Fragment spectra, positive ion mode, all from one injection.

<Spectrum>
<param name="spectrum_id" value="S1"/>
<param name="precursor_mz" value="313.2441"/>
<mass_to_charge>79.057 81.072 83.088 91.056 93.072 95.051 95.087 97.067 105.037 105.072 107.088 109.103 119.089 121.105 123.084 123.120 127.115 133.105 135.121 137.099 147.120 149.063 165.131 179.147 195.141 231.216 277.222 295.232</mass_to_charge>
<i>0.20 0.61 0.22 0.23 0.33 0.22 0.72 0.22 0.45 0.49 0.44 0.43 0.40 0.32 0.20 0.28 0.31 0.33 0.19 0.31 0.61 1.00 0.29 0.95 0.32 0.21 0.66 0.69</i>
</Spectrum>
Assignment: Mass differences fit H2O to 295.232, 2 H2O to 277.222. Low-mass fragments fit 109.103 C8H13+, 97.067 C6H9O+, 95.087 C7H11+, 93.072 C7H9+, 81.072 C6H9+. RT = 351 s

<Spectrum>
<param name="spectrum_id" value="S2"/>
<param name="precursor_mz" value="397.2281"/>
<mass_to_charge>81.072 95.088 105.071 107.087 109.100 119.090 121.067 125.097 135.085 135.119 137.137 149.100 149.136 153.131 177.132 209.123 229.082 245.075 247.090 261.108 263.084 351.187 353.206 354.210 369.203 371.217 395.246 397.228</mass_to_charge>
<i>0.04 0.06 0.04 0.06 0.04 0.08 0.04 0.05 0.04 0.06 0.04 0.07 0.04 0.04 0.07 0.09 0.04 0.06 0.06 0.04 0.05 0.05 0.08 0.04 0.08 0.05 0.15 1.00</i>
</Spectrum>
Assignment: Mass differences fit C2H6O to 351.187. Low-mass fragments fit 135.119 C10H15+, 107.087 C8H11+, 81.072 C6H9+. RT = 352 s

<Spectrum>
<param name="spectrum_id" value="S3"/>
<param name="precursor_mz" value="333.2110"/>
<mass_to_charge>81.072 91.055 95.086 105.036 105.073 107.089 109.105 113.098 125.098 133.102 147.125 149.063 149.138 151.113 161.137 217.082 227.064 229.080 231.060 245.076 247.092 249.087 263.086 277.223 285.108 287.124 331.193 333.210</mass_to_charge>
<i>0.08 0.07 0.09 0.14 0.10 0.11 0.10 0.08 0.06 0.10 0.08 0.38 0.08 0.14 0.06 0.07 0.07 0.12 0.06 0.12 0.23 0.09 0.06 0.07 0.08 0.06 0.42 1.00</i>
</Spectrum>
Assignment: Low-mass fragments fit 149.138 C5H17N4O+, 147.125 C5H15N4O+. RT = 352 s

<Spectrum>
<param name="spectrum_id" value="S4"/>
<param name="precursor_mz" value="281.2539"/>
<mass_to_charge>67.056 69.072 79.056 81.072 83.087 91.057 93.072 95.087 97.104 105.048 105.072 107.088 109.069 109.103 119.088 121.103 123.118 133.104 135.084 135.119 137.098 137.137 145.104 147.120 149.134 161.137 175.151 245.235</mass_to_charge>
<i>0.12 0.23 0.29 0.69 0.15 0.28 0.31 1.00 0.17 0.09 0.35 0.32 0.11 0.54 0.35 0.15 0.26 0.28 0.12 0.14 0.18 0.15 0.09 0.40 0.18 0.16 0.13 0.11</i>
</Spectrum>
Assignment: Mass differences fit 2 H2O to 245.235. Low-mass fragments fit 79.056 C6H7+, 69.072 C5H9+, 67.056 C5H7+. RT = 363 s

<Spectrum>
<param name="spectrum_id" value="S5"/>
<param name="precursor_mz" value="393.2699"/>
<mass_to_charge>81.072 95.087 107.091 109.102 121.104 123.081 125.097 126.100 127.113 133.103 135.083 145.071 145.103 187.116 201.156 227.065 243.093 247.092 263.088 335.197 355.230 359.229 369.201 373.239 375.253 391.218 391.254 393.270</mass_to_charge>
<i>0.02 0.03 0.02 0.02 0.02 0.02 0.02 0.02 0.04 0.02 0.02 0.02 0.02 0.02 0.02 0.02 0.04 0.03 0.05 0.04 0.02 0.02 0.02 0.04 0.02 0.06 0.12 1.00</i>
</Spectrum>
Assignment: Low-mass fragments fit 109.102 C8H13+, 95.087 C7H11+, 81.072 C6H9+. RT = 367 s

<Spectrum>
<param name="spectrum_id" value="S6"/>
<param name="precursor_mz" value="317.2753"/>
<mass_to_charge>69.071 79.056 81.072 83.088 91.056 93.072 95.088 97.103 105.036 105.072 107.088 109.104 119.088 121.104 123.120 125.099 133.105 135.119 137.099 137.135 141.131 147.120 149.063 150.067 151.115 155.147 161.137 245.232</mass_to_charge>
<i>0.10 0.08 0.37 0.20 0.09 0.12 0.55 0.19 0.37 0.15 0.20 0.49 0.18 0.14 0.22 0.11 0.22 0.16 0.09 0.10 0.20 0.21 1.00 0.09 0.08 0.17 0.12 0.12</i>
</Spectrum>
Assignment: Low-mass fragments fit 97.103 C7H13+, 93.072 C7H9+, 79.056 C6H7+, 69.071 C5H9+. RT = 369 s

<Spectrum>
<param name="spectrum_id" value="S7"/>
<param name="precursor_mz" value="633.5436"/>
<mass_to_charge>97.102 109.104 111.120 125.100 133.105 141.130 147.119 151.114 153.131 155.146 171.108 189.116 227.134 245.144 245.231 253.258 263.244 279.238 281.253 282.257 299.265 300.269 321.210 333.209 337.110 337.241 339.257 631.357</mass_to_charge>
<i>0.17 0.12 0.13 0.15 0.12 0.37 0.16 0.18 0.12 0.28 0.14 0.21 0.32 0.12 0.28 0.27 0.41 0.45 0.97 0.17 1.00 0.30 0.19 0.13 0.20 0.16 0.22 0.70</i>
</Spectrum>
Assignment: Low-mass fragments fit 97.102 C7H13+. RT = 371 s

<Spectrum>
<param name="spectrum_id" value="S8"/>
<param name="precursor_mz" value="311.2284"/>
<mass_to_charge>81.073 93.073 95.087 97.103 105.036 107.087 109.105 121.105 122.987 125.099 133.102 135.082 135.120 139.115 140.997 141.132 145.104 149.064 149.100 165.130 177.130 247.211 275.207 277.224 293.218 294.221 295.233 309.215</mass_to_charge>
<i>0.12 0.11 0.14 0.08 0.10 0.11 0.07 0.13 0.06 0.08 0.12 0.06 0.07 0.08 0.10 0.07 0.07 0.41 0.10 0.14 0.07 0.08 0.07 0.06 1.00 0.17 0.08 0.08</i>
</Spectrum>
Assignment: Mass differences fit H2O to 293.218. Low-mass fragments fit 107.087 C8H11+, 97.103 C7H13+, 95.087 C7H11+. RT = 372 s

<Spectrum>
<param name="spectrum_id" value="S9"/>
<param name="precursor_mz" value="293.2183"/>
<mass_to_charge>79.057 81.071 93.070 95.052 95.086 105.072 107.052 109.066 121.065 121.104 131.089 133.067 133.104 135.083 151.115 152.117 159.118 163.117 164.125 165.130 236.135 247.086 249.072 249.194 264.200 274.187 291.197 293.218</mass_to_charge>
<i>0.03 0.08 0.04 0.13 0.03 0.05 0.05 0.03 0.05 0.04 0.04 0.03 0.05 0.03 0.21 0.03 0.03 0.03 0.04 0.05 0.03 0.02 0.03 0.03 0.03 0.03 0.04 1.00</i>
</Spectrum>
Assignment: Low-mass fragments fit 95.086 C7H11+, 81.071 C6H9+. RT = 374 s

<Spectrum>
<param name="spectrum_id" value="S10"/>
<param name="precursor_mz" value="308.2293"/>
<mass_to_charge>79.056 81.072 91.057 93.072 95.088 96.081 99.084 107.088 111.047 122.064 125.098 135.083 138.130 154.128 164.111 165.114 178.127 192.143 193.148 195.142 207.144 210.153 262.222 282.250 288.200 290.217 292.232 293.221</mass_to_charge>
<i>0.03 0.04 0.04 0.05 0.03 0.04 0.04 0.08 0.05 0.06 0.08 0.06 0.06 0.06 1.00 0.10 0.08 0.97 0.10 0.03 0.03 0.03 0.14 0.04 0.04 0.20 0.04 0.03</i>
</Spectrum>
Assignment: Mass differences fit H2O to 290.217, CH2O2 to 262.222. RT = 376 s

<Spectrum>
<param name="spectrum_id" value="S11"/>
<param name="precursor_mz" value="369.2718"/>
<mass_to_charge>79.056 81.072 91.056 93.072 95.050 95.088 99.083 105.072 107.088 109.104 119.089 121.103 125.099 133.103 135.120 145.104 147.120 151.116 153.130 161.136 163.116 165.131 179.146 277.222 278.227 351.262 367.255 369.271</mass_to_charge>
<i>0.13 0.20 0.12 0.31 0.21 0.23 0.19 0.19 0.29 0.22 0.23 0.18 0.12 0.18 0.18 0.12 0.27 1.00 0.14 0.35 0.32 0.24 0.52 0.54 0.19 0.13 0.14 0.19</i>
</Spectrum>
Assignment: Mass differences fit H2O to 351.262. Low-mass fragments fit 93.072 C7H9+. RT = 377 s

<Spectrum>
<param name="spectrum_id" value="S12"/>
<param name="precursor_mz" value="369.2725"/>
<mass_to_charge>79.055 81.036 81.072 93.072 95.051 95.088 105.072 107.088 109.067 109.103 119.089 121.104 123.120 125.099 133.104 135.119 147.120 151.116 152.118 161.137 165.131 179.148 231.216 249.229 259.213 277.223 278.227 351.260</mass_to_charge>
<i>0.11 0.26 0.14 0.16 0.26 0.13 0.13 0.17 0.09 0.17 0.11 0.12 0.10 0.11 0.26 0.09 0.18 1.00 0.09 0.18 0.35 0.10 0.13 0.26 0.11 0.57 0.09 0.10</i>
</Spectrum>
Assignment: Low-mass fragments fit 109.067 C7H9O+, 95.051 C6H7O+, 79.055 C6H7+. RT = 380 s

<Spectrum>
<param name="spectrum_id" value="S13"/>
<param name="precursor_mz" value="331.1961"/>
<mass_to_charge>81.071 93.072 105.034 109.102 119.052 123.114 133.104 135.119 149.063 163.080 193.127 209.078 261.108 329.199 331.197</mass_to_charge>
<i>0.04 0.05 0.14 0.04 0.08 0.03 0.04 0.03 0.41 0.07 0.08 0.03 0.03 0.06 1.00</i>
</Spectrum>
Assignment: Low-mass fragments fit 109.102 C8H13+, 81.071 C6H9+. RT = 380 s

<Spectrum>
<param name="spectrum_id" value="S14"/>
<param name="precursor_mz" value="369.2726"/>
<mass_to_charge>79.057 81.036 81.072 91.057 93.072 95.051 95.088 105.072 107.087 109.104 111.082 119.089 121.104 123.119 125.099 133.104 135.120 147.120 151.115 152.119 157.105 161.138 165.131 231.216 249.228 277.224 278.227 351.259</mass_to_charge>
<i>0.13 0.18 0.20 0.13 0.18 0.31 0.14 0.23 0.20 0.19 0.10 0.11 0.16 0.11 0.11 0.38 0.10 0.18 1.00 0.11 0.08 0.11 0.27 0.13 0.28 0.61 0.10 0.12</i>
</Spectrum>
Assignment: Mass differences fit H2O to 351.259. Low-mass fragments fit 111.082 C7H11O+, 107.087 C8H11+. RT = 382 s

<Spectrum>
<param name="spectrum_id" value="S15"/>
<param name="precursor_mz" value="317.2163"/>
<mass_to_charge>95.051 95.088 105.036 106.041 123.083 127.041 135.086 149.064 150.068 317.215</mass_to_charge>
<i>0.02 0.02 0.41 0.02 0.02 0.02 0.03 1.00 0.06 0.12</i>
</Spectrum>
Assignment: Ranked ion formulas (unconfirmed): C17H33O3S+ (90% of fragment height). RT = 385 s

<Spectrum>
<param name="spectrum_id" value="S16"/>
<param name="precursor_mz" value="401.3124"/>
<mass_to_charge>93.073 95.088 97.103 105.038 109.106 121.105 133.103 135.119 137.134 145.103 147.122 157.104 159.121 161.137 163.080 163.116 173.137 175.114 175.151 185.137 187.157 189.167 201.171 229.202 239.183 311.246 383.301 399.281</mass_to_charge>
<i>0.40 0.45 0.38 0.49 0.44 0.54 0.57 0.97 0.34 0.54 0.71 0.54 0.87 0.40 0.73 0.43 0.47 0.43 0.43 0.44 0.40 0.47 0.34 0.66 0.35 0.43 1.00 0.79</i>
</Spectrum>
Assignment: Mass differences fit H2O to 383.301. Low-mass fragments fit 137.134 C10H17+. RT = 391 s

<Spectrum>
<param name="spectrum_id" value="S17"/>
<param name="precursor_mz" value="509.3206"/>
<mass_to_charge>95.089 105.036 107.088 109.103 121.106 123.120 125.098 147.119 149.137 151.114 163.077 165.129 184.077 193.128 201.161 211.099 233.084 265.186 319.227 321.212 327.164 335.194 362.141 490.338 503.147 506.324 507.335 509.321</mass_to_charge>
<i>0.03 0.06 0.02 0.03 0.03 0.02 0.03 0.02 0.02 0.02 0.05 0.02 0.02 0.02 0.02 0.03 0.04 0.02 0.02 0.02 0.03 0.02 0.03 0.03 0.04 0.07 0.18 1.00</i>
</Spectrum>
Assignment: Low-mass fragments fit 109.103 C8H13+. RT = 392 s

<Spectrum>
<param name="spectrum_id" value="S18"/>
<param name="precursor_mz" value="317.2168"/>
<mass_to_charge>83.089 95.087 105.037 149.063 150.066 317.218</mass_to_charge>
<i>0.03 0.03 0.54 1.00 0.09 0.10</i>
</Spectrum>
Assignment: Ranked ion formulas (unconfirmed): C17H33O3S+ (92% of fragment height). RT = 400 s

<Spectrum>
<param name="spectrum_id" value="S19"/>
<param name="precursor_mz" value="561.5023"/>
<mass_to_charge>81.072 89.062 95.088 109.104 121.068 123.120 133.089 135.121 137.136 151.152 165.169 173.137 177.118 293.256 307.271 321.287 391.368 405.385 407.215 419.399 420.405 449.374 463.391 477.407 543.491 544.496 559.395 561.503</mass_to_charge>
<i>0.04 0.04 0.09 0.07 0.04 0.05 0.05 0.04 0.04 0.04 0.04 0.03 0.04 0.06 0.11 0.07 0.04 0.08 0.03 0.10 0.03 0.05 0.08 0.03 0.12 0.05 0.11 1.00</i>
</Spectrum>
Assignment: Mass differences fit H2O to 543.491. Low-mass fragments fit 81.072 C6H9+. RT = 407 s

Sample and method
Organism or sample type: Homo sapiens
Mass spectrometer: impact
Method: C18 RP-UHPLC, positive mode, Bruker Maxis Impact
Material: Urine
Study: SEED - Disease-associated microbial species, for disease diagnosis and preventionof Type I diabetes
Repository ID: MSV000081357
